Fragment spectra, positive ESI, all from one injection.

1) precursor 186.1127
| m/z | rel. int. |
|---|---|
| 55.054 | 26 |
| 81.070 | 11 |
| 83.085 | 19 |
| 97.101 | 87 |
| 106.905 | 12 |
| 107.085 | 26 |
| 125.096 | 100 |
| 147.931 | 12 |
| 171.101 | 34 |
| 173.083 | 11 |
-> Small ions: 97.101 C7H13+, 83.085 C6H11+, 55.054 C4H7+. Eluted at 573 s.

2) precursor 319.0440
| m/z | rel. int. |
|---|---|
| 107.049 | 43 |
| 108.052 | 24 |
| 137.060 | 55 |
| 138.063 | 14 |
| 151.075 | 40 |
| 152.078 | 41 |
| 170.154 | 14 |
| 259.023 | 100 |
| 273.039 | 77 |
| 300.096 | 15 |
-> Not annotated. Eluted at 591 s.

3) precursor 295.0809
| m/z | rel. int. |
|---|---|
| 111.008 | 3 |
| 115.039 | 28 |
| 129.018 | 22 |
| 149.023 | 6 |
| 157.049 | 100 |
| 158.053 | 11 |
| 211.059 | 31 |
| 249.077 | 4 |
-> Unassigned. Eluted at 504 s.

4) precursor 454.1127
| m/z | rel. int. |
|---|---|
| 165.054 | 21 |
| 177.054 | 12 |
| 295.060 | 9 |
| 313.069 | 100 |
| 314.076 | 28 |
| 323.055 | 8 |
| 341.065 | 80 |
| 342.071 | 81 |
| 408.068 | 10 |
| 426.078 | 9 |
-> No annotation. Eluted at 609 s.

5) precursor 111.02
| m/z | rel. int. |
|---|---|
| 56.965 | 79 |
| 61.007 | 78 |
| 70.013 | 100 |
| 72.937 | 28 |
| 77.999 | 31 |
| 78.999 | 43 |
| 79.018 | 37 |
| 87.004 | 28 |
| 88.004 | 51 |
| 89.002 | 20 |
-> No confident match or formula. Eluted at 555 s.

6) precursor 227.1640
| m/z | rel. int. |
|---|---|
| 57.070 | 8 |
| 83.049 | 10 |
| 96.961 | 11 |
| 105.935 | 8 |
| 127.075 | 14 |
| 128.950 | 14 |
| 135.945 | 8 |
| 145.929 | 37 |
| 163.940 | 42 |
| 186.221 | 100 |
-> Likely inorganic or metal-containing ion. (p = 0.80). Eluted at 580 s.

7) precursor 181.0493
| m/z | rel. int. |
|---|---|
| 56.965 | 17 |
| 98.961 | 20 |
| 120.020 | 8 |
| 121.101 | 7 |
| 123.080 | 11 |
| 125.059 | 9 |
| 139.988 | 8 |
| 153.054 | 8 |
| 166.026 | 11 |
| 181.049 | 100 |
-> Not annotated. Eluted at 597 s.

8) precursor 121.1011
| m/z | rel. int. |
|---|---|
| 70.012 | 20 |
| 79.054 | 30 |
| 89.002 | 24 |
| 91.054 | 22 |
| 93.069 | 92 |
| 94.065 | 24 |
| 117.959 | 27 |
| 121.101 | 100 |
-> No confident match or formula. Eluted at 539 s.

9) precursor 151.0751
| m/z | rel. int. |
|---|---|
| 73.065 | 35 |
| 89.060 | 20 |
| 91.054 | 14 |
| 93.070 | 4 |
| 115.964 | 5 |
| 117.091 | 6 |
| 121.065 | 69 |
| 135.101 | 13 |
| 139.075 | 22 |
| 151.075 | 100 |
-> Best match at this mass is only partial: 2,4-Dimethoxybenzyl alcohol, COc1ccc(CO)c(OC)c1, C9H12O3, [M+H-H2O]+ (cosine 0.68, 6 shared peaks). Eluted at 585 s.

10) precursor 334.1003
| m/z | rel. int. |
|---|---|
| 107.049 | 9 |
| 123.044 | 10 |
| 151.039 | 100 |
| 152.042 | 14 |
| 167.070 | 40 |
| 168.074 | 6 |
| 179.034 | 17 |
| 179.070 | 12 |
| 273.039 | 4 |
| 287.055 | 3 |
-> Ion C17H17O7+, likely [M+H]+ of C17H16O7; structure open. The selected precursor is its M+1 isotope peak. (p = 0.90). Eluted at 614 s.

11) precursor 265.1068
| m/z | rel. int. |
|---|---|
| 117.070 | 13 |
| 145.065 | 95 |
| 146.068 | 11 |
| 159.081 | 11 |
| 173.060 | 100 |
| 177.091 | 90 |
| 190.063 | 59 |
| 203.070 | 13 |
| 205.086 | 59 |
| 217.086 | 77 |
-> No annotation. Eluted at 539 s.

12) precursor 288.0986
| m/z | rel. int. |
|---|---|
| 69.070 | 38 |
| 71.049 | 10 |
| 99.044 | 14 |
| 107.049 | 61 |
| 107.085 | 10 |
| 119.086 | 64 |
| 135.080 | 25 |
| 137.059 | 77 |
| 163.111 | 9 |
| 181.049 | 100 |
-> Small ions: 69.070 C5H9+. Eluted at 569 s.

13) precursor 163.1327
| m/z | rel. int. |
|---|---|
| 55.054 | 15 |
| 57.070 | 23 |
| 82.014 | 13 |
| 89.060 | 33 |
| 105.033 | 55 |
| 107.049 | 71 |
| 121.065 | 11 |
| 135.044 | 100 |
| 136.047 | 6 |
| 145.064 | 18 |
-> Small ions: 89.060 C4H9O2+, 57.070 C4H9+. Commonly read as 89.060 (polyethylene glycol unit), though other structures fit. Eluted at 552 s.

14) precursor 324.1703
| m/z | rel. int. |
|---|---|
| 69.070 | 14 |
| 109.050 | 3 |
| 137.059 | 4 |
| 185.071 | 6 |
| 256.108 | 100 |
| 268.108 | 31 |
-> Small ions: 69.070 C5H9+. Eluted at 608 s.

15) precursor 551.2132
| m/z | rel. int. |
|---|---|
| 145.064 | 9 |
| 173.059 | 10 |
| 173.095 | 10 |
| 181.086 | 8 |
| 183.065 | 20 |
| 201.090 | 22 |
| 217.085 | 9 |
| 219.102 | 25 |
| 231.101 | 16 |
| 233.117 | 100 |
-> No annotation. Eluted at 526 s.

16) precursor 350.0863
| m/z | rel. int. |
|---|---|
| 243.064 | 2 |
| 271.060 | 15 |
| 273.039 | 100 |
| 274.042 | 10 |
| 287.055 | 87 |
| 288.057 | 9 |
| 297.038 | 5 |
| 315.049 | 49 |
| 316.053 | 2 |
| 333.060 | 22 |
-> No annotation. Eluted at 609 s.

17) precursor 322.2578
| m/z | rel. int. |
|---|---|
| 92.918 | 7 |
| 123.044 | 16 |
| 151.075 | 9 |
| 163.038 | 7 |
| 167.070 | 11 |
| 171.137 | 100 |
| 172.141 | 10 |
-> No confident match or formula. Eluted at 615 s.

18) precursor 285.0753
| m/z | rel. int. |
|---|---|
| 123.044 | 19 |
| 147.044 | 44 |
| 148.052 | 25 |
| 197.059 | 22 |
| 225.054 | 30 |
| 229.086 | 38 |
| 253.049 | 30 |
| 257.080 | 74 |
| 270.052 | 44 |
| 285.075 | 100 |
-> No confident match or formula. Eluted at 574 s.

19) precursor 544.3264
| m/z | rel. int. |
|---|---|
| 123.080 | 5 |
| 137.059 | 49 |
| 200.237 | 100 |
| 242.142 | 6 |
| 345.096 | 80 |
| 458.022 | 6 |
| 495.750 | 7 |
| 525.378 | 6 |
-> No annotation. Eluted at 592 s.

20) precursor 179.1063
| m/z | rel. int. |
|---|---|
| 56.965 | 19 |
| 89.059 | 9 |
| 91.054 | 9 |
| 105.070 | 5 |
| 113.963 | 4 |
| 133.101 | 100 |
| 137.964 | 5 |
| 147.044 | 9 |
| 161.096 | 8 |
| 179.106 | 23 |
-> No annotation. Eluted at 618 s.

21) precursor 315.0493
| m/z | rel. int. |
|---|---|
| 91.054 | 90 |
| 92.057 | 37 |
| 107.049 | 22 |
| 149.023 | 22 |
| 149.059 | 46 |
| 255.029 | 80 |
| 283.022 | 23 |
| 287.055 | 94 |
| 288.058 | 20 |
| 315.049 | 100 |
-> Unassigned. Eluted at 558 s.

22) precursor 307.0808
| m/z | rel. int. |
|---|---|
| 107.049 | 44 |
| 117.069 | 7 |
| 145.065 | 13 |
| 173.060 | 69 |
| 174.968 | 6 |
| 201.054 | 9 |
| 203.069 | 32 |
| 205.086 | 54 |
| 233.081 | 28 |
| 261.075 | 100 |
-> Not annotated. Eluted at 566 s.

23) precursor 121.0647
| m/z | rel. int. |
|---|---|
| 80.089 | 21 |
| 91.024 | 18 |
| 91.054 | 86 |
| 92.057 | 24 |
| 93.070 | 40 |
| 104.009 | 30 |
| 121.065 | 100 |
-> No annotation. Eluted at 543 s.

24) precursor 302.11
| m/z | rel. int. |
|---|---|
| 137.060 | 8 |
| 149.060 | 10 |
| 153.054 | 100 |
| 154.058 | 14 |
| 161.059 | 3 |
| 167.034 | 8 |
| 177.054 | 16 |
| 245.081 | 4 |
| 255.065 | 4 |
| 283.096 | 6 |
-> Ion formula probably C17H17O5+. The selected precursor is its M+1 isotope peak. (p = 0.63). Eluted at 625 s.

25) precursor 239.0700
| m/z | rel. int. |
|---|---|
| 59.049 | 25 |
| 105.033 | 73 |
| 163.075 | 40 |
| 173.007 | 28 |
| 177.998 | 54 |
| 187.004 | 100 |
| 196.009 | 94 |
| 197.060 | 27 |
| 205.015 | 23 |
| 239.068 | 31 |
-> Small ions: 59.049 C3H7O+. Eluted at 619 s.

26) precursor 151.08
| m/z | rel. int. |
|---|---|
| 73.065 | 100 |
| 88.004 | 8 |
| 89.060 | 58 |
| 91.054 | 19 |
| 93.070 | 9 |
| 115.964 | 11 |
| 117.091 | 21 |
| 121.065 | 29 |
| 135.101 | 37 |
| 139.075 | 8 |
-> Small ions: 89.060 C4H9O2+. Commonly read as 89.060 (polyethylene glycol unit), though other structures fit. Eluted at 552 s.

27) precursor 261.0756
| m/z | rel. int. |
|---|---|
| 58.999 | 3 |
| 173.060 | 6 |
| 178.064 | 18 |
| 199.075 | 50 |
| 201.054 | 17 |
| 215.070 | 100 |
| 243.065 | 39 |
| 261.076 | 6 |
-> Unknown. Eluted at 588 s.

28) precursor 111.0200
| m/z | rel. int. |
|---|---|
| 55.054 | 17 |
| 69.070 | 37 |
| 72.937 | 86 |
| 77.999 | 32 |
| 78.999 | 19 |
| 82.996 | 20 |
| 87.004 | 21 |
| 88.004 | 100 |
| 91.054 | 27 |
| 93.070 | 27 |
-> Unknown. Eluted at 614 s.

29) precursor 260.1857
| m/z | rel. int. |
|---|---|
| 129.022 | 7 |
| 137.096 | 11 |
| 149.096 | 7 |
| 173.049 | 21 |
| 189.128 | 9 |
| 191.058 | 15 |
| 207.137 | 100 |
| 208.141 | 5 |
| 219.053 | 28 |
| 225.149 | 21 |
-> Not annotated. Eluted at 525 s.

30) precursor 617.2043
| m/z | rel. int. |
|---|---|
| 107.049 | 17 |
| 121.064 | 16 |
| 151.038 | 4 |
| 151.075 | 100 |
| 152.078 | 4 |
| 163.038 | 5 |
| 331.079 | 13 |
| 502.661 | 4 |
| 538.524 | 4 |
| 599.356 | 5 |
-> No annotation. Eluted at 590 s.

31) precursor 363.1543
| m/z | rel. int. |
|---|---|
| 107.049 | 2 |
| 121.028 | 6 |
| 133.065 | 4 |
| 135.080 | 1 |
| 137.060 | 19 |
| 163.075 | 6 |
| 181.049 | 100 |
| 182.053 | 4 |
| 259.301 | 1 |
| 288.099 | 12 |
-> Unassigned. Eluted at 570 s.

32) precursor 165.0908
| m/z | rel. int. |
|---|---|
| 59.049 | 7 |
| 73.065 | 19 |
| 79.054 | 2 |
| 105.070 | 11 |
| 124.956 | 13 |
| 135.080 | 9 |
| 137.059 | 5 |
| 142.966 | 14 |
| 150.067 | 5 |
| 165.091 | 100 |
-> Small ions: 59.049 C3H7O+. Eluted at 582 s.

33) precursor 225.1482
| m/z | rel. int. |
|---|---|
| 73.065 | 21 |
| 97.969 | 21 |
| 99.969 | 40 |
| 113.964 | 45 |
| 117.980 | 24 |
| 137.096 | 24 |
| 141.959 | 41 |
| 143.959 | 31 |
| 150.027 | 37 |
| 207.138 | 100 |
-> Unassigned. Eluted at 529 s.

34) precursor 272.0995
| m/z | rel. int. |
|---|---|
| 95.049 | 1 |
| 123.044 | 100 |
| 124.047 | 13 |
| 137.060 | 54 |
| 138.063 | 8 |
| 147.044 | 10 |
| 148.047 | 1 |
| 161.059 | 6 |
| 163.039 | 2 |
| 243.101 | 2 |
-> Not annotated. Eluted at 625 s.

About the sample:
The study covers: Bacteria, Fungi
Acquired on: Q Exactive Plus
Extract: ethanol swab extract
Material: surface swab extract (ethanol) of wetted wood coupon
Method: reverse phase LC-MS/MS, Q Exactive Plus
Title: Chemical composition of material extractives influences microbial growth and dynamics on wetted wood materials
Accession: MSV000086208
